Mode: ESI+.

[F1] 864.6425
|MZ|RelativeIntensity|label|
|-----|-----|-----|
|146.985|3||
|207.997|4||
|238.253|2||
|256.267|9||
|266.284|7|C18H36N+|
|284.296|18|C18H38NO+|
|302.306|8|C18H40NO2+|
|303.309|3||
|504.516|6||
|522.526|100|C34H68NO2+|
|523.529|47||
|524.533|10||
|540.535|74|C34H70NO3+|
|541.539|37||
|542.538|4||
|603.529|2||
|638.451|4||
|697.520|3||
Result: Tentatively the lipid Hex2Cer 34:0;O2 (C46H89NO13, [M+H]+). Estimated probability 0.63. RT = 614 s

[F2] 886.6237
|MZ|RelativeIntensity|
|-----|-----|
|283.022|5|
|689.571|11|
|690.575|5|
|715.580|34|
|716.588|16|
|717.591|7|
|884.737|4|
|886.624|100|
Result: Ion formula C46H89NNaO13+; adduct and structure open. This ion alone may not settle the call. RT = 614 s

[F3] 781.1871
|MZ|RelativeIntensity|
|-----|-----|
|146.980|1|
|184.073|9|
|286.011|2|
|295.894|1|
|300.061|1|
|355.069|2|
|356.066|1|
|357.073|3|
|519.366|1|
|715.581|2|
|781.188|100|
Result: Likely siloxane background ion. A better scan would help confirm this. Estimated probability 0.93. RT = 627 s

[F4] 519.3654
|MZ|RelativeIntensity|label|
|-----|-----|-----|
|215.127|17|C11H19O4+|
|237.108|9|C11H18NaO4+|
|409.331|26|C25H45O4+|
|410.335|6||
|431.309|9||
|517.363|5||
|519.366|100||
Result: Ion formula probably C29H52NaO6+. RT = 628 s

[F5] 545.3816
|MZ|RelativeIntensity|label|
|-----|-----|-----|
|243.159|16|C13H23O4+|
|265.142|6|C15H21O4+|
|407.314|11||
|408.316|6||
|435.346|15||
|436.349|6||
|545.380|100|C31H54NaO6+ (precursor)|
Result: Ion formula probably C31H54NaO6+. RT = 629 s

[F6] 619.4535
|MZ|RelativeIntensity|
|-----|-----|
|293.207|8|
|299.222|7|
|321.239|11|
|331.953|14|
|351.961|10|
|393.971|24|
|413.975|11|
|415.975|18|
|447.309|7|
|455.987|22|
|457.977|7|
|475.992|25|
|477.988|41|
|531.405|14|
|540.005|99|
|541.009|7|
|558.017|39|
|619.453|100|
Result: Ion formula probably C35H64NaO7+. Some main peaks are unassigned, so the spectrum may be mixed. RT = 640 s

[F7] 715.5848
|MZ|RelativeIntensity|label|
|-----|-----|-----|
|173.988|19||
|216.002|12||
|293.169|4||
|331.190|14||
|409.333|4||
|411.347|7|C25H47O4+|
|433.331|6|C27H45O4+|
|437.360|9||
|438.370|5||
|459.345|6|C27H48NaO4+|
|497.277|6||
|547.395|100|C31H56NaO6+|
|548.402|29||
|549.402|9||
|577.514|11|C35H70NaO4+|
|578.532|4||
|713.500|37||
|715.586|86|C43H80NaO6+ (precursor)|
Result: Ion formula probably C43H80NaO6+. RT = 648 s

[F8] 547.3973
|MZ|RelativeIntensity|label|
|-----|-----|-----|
|95.085|2|C7H11+|
|99.079|3||
|135.118|2||
|243.159|17|C13H23O4+|
|244.162|2||
|265.139|8||
|265.252|2|C18H33O+|
|297.204|4|C15H30NaO4+|
|319.186|2|C17H28NaO4+|
|355.285|2|C21H39O4+|
|409.328|7|C23H46NaO4+|
|410.338|2||
|431.312|3|C25H44NaO4+|
|437.364|17||
|438.366|6||
|459.344|5||
|460.353|3||
|547.397|100|C31H56NaO6+ (precursor)|
Result: Ion formula probably C31H56NaO6+. RT = 651 s

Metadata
Source given for the study: food metagenome
MS platform: maXis
This injection: method: C18 reversed-phase UHPLC, maXis Impact, positive mode; extract: ethanol; material: cow milk
Study: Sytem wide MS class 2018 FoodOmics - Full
Keywords: GFOP, MS course project, food, beverage, tomato, tea
